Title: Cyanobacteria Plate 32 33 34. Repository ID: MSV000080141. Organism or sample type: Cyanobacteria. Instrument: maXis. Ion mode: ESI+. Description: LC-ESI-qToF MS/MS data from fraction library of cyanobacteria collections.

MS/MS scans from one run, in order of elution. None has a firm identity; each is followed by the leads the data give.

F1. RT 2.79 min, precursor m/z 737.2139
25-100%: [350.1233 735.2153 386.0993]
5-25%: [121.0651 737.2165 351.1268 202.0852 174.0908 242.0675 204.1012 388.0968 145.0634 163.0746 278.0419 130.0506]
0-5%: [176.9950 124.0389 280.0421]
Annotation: Low-mass fragments fit 130.0506 C5H8NO3+, 121.0651 C8H9O+.

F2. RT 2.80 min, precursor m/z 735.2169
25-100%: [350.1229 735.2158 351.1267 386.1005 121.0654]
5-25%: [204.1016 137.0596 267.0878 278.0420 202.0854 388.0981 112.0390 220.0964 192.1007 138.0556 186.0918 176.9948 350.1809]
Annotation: Low-mass fragments fit 138.0556 C7H8NO2+, 121.0654 C8H9O+, 112.0390 C5H6NO2+.

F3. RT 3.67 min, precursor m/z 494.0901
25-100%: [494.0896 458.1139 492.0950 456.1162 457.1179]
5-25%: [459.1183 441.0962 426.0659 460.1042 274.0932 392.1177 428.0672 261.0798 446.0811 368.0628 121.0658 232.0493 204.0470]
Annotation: Precursor loses HCl to 458.1139. Low-mass fragments fit 121.0658 C8H9O+.

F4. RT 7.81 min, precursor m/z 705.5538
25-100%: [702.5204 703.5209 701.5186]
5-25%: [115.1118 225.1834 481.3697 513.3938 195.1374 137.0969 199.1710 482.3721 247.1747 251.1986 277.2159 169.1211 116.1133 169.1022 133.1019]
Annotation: Low-mass fragments fit 169.1022 C13H13+, 137.0969 C9H13O+, 133.1019 C10H13+.

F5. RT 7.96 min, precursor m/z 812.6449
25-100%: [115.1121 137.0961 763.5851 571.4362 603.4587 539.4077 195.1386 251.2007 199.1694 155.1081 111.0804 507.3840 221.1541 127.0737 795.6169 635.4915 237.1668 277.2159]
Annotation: Precursor loses NH3 to 795.6169. Low-mass fragments fit 115.1121 C7H15O+.

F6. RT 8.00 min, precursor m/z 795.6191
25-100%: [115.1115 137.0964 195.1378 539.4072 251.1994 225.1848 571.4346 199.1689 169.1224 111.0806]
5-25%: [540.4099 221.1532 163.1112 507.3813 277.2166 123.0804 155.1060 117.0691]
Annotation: Low-mass fragments fit 137.0964 C9H13O+, 117.0691 C9H9+.

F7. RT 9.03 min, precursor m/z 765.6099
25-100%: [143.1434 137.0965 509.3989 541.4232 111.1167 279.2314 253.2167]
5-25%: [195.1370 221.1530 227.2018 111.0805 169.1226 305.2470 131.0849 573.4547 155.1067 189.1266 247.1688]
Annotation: Low-mass fragments fit 143.1434 C9H19O+, 137.0965 C9H13O+, 131.0849 C10H11+, 111.1167 C8H15+.

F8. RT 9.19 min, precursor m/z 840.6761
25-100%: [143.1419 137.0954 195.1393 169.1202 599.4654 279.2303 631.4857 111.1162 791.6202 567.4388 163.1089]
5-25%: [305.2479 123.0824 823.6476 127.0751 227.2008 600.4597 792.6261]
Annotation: Precursor loses NH3 to 823.6476. Low-mass fragments fit 111.1162 C8H15+.

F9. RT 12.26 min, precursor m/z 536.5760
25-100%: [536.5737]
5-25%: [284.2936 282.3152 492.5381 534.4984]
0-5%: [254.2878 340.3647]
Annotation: Best ion formula, uncertain: C36H74NO+.
Peak formulas, by exact mass: 282.3152 C19H40N+ | 284.2936 C18H38NO+ | 536.5737 C36H74NO+ (precursor)
